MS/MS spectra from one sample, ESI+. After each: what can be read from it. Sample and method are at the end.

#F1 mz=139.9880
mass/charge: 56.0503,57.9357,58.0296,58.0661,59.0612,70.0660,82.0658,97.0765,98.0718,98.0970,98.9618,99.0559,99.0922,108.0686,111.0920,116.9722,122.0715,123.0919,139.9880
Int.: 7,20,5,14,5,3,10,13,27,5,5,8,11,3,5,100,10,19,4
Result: Likely nickel adduct ion: NiC4H6N2+. Estimated probability 0.60. RT = 504 s

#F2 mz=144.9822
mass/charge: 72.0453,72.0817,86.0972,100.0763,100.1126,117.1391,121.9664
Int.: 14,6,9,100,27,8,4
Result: Reads as inorganic or metal-containing ion. A better scan would help confirm this. Estimated probability 0.77. RT = 504 s

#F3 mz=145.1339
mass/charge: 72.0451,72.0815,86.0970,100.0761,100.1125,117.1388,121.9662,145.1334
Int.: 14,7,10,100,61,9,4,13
assignment: C3H6NO+ (loss of C4H11N),C4H10N+ (loss of C3H7NO),C5H12N+ (loss of C2H5NO),C5H10NO+ (loss of C2H7N),C6H14N+ (loss of CH3NO),C6H17N2+ (loss of CO),-,C7H17N2O+ precursor
Result: Likely formula C7H16N2O ([M+H]+, ion C7H17N2O+). Estimated probability 0.85. RT = 504 s

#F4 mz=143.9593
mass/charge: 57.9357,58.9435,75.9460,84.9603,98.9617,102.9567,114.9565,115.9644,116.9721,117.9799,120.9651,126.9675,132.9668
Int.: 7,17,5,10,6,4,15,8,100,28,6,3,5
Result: Reads as inorganic or metal-containing ion. Estimated probability 0.80. RT = 504 s

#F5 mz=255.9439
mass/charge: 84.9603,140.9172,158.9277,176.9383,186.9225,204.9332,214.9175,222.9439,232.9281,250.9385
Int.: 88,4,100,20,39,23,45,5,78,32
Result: Reads as inorganic or metal-containing ion. Estimated probability 0.80. RT = 505 s

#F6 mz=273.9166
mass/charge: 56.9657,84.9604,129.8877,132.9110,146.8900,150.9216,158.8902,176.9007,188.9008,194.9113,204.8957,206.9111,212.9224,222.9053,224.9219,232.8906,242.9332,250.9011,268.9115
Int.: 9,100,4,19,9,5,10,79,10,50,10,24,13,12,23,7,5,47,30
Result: Reads as inorganic or metal-containing ion. Estimated probability 0.80. RT = 505 s

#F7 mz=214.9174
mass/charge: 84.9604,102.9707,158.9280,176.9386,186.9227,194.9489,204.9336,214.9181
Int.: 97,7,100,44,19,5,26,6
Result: Reads as inorganic or metal-containing ion. Estimated probability 0.80. RT = 505 s

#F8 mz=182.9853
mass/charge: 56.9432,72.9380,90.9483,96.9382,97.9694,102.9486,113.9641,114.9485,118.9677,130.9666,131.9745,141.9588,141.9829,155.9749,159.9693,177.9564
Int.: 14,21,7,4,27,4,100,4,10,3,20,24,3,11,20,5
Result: Reads as inorganic or metal-containing ion. Estimated probability 0.80. RT = 505 s

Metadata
Sample origin: Aglaia simplicifolia
Mass spectrometer: Q Exactive
Preparation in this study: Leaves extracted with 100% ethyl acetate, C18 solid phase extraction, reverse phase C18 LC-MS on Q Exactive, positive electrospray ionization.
This injection: extract: ethyl acetate (100%); method: Q Exactive, reverse phase C18, ESI positive; material: leaves
Dataset: sdiv ecometabolomics toydataset
Repository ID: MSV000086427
